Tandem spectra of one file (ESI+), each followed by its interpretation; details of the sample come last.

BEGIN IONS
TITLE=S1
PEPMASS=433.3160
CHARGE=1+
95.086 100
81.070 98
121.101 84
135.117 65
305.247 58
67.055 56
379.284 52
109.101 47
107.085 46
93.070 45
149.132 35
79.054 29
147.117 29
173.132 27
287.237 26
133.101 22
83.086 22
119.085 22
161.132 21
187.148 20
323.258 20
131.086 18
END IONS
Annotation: C23H45O7+; most likely C23H44O7 as [M+H]+. No structure assigned. Class: Fatty Acyls. Estimated probability 0.85. Observed at 3.8 min.
Annotated peaks: m/z 67.055 C5H7+; m/z 79.054 C6H7+; m/z 81.070 C6H9+; m/z 83.086 C6H11+; m/z 93.070 C7H9+; m/z 95.086 C7H11+; m/z 107.085 C8H11+; m/z 109.101 C8H13+; m/z 119.085 C9H11+; m/z 131.086 C10H11+; m/z 147.117 C11H15+; m/z 149.132 C11H17+; m/z 161.132 C12H17+; m/z 173.132 C13H17+; m/z 187.148 C14H19+; m/z 287.237 C20H31O+; m/z 305.247 C20H33O2+; m/z 323.258 C20H35O3+; m/z 379.284 C23H39O4+ (loss of 3 H2O)

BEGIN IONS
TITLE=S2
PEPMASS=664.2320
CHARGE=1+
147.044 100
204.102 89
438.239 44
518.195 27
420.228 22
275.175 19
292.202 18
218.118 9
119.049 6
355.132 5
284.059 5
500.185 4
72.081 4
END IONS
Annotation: Ranked ion formulas (unconfirmed): C34H38N3O9S+ (score 0.17, explains 100%). Observed at 3.8 min.

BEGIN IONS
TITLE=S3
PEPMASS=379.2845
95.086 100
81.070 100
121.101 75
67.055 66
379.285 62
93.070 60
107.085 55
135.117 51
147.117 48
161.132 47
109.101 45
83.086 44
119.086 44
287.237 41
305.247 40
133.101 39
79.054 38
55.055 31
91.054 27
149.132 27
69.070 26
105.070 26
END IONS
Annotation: Tentative composition C23H39O4+. Observed at 3.8 min.
Annotated peaks: m/z 55.055 C4H7+; m/z 67.055 C5H7+; m/z 69.070 C5H9+; m/z 79.054 C6H7+; m/z 81.070 C6H9+; m/z 83.086 C6H11+; m/z 91.054 C7H7+; m/z 93.070 C7H9+; m/z 95.086 C7H11+; m/z 105.070 C8H9+; m/z 107.085 C8H11+; m/z 109.101 C8H13+; m/z 119.086 C9H11+; m/z 147.117 C11H15+; m/z 149.132 C11H17+; m/z 161.132 C12H17+; m/z 287.237 C20H31O+ (loss of C3H8O3); m/z 305.247 C20H33O2+ (loss of C3H6O2); m/z 379.285 precursor

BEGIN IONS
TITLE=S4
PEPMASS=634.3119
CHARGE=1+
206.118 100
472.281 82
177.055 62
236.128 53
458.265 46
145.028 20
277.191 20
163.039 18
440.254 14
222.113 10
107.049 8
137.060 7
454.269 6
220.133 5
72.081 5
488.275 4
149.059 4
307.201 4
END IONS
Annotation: Tentative composition C35H44N3O8+. Estimated probability 0.56. Observed at 3.8 min.
Annotated peaks: m/z 72.081 C4H10N+; m/z 107.049 C7H7O+; m/z 137.060 C8H9O2+; m/z 145.028 C9H5O2+; m/z 149.059 C9H9O2+; m/z 163.039 C9H7O3+; m/z 177.055 C10H9O3+; m/z 206.118 C12H16NO2+; m/z 220.133 C13H18NO2+; m/z 222.113 C12H16NO3+; m/z 236.128 C13H18NO3+; m/z 277.191 C16H25N2O2+; m/z 307.201 C17H27N2O3+; m/z 440.254 C25H34N3O4+; m/z 454.269 C26H36N3O4+; m/z 458.265 C25H36N3O5+; m/z 472.281 C26H38N3O5+; m/z 488.275 C26H38N3O6+

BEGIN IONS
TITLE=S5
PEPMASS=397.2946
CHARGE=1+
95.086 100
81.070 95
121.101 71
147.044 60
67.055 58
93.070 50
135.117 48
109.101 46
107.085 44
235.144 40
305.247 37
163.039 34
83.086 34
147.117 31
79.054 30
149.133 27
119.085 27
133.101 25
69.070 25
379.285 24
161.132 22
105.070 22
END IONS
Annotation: Tentative composition C23H41O5+. Observed at 3.8 min.
Annotated peaks: m/z 67.055 C5H7+; m/z 69.070 C5H9+; m/z 79.054 C6H7+; m/z 81.070 C6H9+; m/z 83.086 C6H11+; m/z 93.070 C7H9+; m/z 95.086 C7H11+; m/z 105.070 C8H9+; m/z 107.085 C8H11+; m/z 109.101 C8H13+; m/z 119.085 C9H11+; m/z 147.044 C9H7O2+; m/z 147.117 C11H15+; m/z 149.133 C11H17+; m/z 161.132 C12H17+; m/z 163.039 C9H7O3+; m/z 305.247 C20H33O2+ (loss of C3H8O3); m/z 379.285 C23H39O4+ (loss of H2O)

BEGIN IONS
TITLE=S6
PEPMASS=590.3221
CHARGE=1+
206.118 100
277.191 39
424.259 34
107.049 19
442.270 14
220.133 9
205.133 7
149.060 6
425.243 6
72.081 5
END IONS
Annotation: Fragments with one fitting formula: 107.049 C7H7O+. Ranked ion formulas (unconfirmed): C34H44N3O6+ (score 0.37, explains 100%). Observed at 3.9 min.

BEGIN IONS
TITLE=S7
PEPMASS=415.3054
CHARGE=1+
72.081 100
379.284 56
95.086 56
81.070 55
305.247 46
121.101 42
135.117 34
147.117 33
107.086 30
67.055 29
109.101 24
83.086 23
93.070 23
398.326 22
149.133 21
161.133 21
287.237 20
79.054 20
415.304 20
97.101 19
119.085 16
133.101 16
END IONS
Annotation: The ion is C23H43O6+. Estimated probability 0.99. Observed at 3.9 min.
Annotated peaks: m/z 67.055 C5H7+; m/z 79.054 C6H7+; m/z 81.070 C6H9+; m/z 83.086 C6H11+; m/z 93.070 C7H9+; m/z 95.086 C7H11+; m/z 97.101 C7H13+; m/z 107.086 C8H11+; m/z 109.101 C8H13+; m/z 119.085 C9H11+; m/z 147.117 C11H15+; m/z 149.133 C11H17+; m/z 161.133 C12H17+; m/z 287.237 C20H31O+; m/z 305.247 C20H33O2+; m/z 379.284 C23H39O4+ (loss of 2 H2O); m/z 415.304 precursor

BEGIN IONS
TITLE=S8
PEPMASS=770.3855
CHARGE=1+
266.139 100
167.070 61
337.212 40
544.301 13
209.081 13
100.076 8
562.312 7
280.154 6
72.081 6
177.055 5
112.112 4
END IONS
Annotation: Fragments with one fitting formula: 167.070 C9H11O3+, 100.076 C5H10NO+, 72.081 C4H10N+. Observed at 3.9 min.

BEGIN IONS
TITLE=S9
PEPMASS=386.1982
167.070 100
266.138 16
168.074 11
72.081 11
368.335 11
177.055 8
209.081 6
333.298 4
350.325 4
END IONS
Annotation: Fragments with one fitting formula: 167.070 C9H11O3+, 72.081 C4H10N+. Observed at 3.9 min.

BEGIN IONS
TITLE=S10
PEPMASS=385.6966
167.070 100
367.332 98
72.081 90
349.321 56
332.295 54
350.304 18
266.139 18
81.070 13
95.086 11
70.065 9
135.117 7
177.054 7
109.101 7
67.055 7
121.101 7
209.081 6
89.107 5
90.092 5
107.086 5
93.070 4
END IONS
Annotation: Fragments with one fitting formula: 167.070 C9H11O3+, 109.101 C8H13+, 95.086 C7H11+, 90.092 C4H12NO+, 89.107 C4H13N2+, 81.070 C6H9+, 72.081 C4H10N+, 70.065 C4H8N+, 67.055 C5H7+. Observed at 3.9 min.

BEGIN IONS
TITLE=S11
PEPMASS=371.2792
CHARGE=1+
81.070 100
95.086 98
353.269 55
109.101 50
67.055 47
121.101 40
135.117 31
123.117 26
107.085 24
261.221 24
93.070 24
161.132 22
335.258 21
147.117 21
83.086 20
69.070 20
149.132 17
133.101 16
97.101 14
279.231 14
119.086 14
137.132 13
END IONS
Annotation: C21H39O5+; most likely C21H38O5 as [M+H]+. No structure assigned. Estimated probability 0.71. Observed at 4.0 min.
Annotated peaks: m/z 67.055 C5H7+; m/z 69.070 C5H9+; m/z 81.070 C6H9+; m/z 83.086 C6H11+; m/z 93.070 C7H9+; m/z 95.086 C7H11+; m/z 97.101 C7H13+; m/z 107.085 C8H11+; m/z 109.101 C8H13+; m/z 119.086 C9H11+; m/z 137.132 C10H17+; m/z 147.117 C11H15+; m/z 149.132 C11H17+; m/z 161.132 C12H17+; m/z 261.221 C18H29O+; m/z 279.231 C18H31O2+ (loss of C3H8O3); m/z 335.258 C21H35O3+ (loss of 2 H2O); m/z 353.269 C21H37O4+ (loss of H2O)

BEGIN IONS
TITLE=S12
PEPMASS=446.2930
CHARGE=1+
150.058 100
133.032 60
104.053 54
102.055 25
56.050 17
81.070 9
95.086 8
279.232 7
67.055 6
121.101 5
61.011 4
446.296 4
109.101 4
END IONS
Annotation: Ranked ion formulas (unconfirmed): C23H44NO5S+ (score 0.83, explains 100%). Top candidate: [M+H]+ of C23H43NO5S. Under C23H44NO5S+: assigned ions: 279.232 C18H31O2+, 150.058 C5H12NO2S+, 133.032 C5H9O2S+, 109.101 C8H13+, 104.053 C4H10NS+, 102.055 C4H8NO2+, 95.086 C7H11+, 81.070 C6H9+, 67.055 C5H7+, 61.011 C2H5S+, 56.050 C3H6N+. Observed at 4.0 min.

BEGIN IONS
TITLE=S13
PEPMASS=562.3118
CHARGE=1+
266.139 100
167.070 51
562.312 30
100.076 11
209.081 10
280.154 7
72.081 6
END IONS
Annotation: Ranked ion formulas (unconfirmed): C29H44N3O8+ (score 0.65, explains 97%). Top candidate: [M+H]+ of C29H43N3O8. Under C29H44N3O8+: main product ions: 280.154 C15H22NO4+, 266.139 C14H20NO4+, 209.081 C11H13O4+, 167.070 C9H11O3+, 100.076 C5H10NO+, 72.081 C4H10N+. Observed at 4.0 min.

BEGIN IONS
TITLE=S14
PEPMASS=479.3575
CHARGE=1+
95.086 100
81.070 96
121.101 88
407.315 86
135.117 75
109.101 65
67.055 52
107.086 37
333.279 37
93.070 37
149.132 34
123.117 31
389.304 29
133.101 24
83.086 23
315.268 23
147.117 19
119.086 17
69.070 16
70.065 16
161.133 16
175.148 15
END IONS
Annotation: Fragments with one fitting formula: 161.133 C12H17+, 149.132 C11H17+, 147.117 C11H15+, 119.086 C9H11+, 109.101 C8H13+, 107.086 C8H11+, 95.086 C7H11+, 93.070 C7H9+, 83.086 C6H11+, 81.070 C6H9+, 70.065 C4H8N+, 69.070 C5H9+, 67.055 C5H7+. Possible markers: 70.065 (proline immonium). Observed at 4.0 min.

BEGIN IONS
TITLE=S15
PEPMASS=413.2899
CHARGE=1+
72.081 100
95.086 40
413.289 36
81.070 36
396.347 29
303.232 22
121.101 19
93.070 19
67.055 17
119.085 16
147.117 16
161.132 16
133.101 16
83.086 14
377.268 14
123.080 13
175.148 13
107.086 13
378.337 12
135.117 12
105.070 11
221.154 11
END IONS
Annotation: The ion is C23H41O6+. Estimated probability 0.94. Observed at 4.0 min.
Annotated peaks: m/z 67.055 C5H7+; m/z 81.070 C6H9+; m/z 83.086 C6H11+; m/z 93.070 C7H9+; m/z 95.086 C7H11+; m/z 105.070 C8H9+; m/z 107.086 C8H11+; m/z 119.085 C9H11+; m/z 123.080 C8H11O+; m/z 147.117 C11H15+; m/z 161.132 C12H17+; m/z 175.148 C13H19+; m/z 221.154 C14H21O2+; m/z 303.232 C20H31O2+; m/z 377.268 C23H37O4+ (loss of 2 H2O); m/z 413.289 precursor

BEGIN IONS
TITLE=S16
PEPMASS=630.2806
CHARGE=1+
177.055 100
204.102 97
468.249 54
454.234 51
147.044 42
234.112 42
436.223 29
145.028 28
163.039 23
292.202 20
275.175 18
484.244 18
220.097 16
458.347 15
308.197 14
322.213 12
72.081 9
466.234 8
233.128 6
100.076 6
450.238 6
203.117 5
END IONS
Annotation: [M+H]+ of C35H39N3O8; a weak lead is COc1cc(C=CC(=O)NCCCCN(CCCNC(=O)C=Cc2ccc(O)cc2)C(=O)C=Cc2ccc(O)c(O)c2)ccc1O or something close to it. Class: Cinnamic acids and derivatives. Estimated probability 0.52. Observed at 4.0 min.
Annotated peaks: m/z 72.081 C4H10N+; m/z 100.076 C5H10NO+; m/z 145.028 C9H5O2+; m/z 147.044 C9H7O2+; m/z 163.039 C9H7O3+; m/z 177.055 C10H9O3+; m/z 203.117 C12H15N2O+; m/z 204.102 C12H14NO2+; m/z 220.097 C12H14NO3+; m/z 233.128 C13H17N2O2+; m/z 234.112 C13H16NO3+; m/z 275.175 C16H23N2O2+; m/z 292.202 C16H26N3O2+; m/z 308.197 C16H26N3O3+; m/z 322.213 C17H28N3O3+; m/z 436.223 C25H30N3O4+; m/z 450.238 C26H32N3O4+; m/z 454.234 C25H32N3O5+; m/z 466.234 C26H32N3O5+; m/z 468.249 C26H34N3O5+; m/z 484.244 C26H34N3O6+
Chance of each structure for C35H39N3O8 [M+H]+: COc1cc(C=CC(=O)NCCCCN(CCCNC(=O)C=Cc2ccc(O)cc2)C(=O)C=Cc2ccc(O)c(O)c2)ccc1O (35%); COc1cc(C=CC(=O)NCCCN(CCCCNC(=O)C=Cc2ccc(O)cc2)C(=O)C=Cc2ccc(O)c(O)c2)ccc1O (18%); COc1cc(C=CC(=O)N(CCCCN(CCCN)C(=O)C=Cc2ccc(O)cc2)C(=O)C=Cc2ccc(O)c(O)c2)ccc1O (3%); other (44%)

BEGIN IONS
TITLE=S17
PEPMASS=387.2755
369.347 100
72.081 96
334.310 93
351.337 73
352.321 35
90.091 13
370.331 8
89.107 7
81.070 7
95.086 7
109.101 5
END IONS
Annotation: Fragments with one fitting formula: 95.086 C7H11+, 90.091 C4H12NO+, 89.107 C4H13N2+, 81.070 C6H9+, 72.081 C4H10N+. Observed at 4.0 min.

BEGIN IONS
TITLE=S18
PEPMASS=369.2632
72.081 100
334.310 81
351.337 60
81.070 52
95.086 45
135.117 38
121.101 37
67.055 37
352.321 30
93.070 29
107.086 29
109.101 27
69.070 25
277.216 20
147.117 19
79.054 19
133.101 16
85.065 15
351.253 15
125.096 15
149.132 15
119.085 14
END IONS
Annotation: Tentative composition C21H37O5+. Estimated probability 0.50. Observed at 4.1 min.
Annotated peaks: m/z 67.055 C5H7+; m/z 69.070 C5H9+; m/z 79.054 C6H7+; m/z 81.070 C6H9+; m/z 85.065 C5H9O+; m/z 93.070 C7H9+; m/z 95.086 C7H11+; m/z 107.086 C8H11+; m/z 109.101 C8H13+; m/z 119.085 C9H11+; m/z 125.096 C8H13O+; m/z 147.117 C11H15+; m/z 149.132 C11H17+; m/z 277.216 C18H29O2+ (loss of C3H8O3); m/z 351.253 C21H35O4+ (loss of H2O)

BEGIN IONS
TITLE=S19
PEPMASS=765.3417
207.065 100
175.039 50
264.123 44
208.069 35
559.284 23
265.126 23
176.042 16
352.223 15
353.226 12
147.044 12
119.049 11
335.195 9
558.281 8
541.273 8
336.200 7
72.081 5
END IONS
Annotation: C40H50N3O12+; most likely C40H49N3O12 as [M+H]+. No structure assigned. The selected precursor is its M+1 isotope peak. Estimated probability 0.81. Observed at 4.1 min.

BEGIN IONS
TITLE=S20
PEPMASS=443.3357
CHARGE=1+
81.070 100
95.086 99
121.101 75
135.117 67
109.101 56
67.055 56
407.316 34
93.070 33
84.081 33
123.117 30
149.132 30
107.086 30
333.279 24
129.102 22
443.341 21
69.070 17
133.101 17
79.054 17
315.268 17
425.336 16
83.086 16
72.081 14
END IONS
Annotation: Fragments with one fitting formula: 149.132 C11H17+, 129.102 C6H13N2O+, 109.101 C8H13+, 107.086 C8H11+, 95.086 C7H11+, 93.070 C7H9+, 84.081 C5H10N+, 83.086 C6H11+, 81.070 C6H9+, 79.054 C6H7+, 72.081 C4H10N+, 69.070 C5H9+, 67.055 C5H7+. Possible markers: 84.081 (lysine or pipecolate immonium). Observed at 4.1 min.

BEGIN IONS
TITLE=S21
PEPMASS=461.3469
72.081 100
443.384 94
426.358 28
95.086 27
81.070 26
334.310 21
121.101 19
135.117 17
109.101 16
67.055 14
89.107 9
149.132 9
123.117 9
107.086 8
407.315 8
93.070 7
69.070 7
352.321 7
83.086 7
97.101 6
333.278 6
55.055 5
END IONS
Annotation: Fragments with one fitting formula: 149.132 C11H17+, 109.101 C8H13+, 107.086 C8H11+, 97.101 C7H13+, 95.086 C7H11+, 93.070 C7H9+, 89.107 C4H13N2+, 83.086 C6H11+, 81.070 C6H9+, 72.081 C4H10N+, 69.070 C5H9+, 67.055 C5H7+, 55.055 C4H7+. Observed at 4.1 min.

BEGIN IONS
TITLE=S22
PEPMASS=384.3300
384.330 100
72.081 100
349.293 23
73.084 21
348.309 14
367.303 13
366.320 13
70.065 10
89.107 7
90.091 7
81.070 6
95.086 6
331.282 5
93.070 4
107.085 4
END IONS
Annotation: Precursor loses NH3 to 367.303, H2O to 366.320, H2O + NH3 to 349.293, 2 H2O to 348.309. Fragments with one fitting formula: 95.086 C7H11+, 90.091 C4H12NO+, 89.107 C4H13N2+, 81.070 C6H9+, 72.081 C4H10N+, 70.065 C4H8N+. Ranked ion formulas (unconfirmed): C23H46NOS+ (score 0.11, explains 75%). Observed at 4.1 min.

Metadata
Source given for the study: environmental samples
Instrument: Q Exactive
Sample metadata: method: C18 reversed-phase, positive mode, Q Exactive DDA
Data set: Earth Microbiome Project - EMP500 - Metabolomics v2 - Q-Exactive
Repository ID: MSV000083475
